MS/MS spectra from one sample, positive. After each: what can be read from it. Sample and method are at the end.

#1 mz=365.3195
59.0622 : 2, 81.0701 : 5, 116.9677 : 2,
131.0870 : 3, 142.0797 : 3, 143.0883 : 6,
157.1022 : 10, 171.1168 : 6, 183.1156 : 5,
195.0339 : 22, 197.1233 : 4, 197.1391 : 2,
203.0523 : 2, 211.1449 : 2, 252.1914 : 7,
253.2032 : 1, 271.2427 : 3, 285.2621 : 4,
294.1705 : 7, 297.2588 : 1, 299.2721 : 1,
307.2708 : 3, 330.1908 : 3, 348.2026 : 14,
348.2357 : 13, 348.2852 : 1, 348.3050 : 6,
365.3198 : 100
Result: By mass alone: 171.1168 C13H15+, 157.1022 C12H13+, 131.0870 C10H11+, 81.0701 C6H9+. RT = 9.6 min

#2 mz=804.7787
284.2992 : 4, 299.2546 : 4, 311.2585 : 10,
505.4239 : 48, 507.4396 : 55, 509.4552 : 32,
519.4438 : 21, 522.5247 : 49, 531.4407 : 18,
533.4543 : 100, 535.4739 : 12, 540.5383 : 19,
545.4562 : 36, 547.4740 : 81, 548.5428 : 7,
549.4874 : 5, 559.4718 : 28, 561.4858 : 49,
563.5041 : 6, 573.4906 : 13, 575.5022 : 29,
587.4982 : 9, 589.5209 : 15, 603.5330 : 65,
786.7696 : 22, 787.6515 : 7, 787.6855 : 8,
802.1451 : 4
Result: Ion formula probably C52H102NO4+. RT = 9.9 min

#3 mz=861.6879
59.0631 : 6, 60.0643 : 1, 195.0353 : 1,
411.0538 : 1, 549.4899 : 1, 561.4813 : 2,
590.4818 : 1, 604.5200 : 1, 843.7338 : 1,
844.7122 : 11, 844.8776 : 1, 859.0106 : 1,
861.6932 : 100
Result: Composition C54H94NaO6+; not identified further. Another ion of the same compound would help confirm this. RT = 10.0 min

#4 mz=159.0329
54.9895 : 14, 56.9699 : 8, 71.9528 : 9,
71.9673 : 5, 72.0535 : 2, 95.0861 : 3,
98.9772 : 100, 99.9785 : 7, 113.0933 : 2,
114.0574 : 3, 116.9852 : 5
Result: Likely inorganic or metal-containing ion. (p = 0.80). RT = 11.6 min

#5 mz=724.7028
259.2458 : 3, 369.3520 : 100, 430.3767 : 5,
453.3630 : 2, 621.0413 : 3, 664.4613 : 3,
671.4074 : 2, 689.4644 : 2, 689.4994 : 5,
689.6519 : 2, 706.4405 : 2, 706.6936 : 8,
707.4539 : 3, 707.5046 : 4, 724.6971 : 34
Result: Candidate ion formulas, none certain: C48H90N3O+ (30% of fragment height). RT = 11.7 min

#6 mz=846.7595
184.0752 : 3 "C12H10NO+", 311.2543 : 1, 313.2796 : 1,
337.2729 : 1 "C21H37O3+", 547.4092 : 1, 547.4728 : 13 "C35H63O4+",
549.4868 : 22 "C35H65O4+", 551.5021 : 1 "C35H67O4+", 561.4735 : 1,
573.4866 : 16 "C37H65O4+", 574.4957 : 2, 575.5005 : 25,
577.5186 : 1 "C37H69O4+", 589.4672 : 1, 601.5177 : 8 "C39H69O4+",
618.8438 : 1, 652.4412 : 1, 786.8149 : 1,
787.5649 : 1, 787.6187 : 1, 788.5546 : 2,
788.6066 : 21, 811.5308 : 2, 829.6899 : 4,
829.7252 : 1 "C53H97O6+ (loss of NH3)", 829.7686 : 1, 844.0217 : 1,
846.7501 : 100 "C53H100NO6+ (precursor)"
Result: Ion formula probably C53H100NO6+. This scan alone may not settle the call. (p = 0.82). RT = 12.1 min

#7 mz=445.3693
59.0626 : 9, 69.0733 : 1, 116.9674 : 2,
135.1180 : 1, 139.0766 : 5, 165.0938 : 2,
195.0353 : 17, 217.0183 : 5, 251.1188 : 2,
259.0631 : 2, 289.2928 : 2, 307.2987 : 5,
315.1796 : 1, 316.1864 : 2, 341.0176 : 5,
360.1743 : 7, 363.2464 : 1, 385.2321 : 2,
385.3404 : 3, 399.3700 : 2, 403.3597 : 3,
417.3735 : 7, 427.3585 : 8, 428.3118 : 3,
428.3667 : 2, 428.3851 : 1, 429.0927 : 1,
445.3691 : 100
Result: Ion formula probably C29H49O3+. The call may need more than this one scan. RT = 12.2 min

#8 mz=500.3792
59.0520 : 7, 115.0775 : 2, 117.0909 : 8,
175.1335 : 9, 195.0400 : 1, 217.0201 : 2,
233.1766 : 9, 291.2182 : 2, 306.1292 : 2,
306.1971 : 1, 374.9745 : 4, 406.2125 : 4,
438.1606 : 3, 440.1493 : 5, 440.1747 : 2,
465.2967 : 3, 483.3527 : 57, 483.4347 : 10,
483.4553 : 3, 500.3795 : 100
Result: Neutral losses: NH3 to 483.3527. RT = 12.3 min

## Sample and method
Organism or sample type: Homo sapiens
Treatment: before aromatase inhibitor therapy
Time: baseline
Method: positive mode
Clinical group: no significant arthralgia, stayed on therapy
Material: serum
Project: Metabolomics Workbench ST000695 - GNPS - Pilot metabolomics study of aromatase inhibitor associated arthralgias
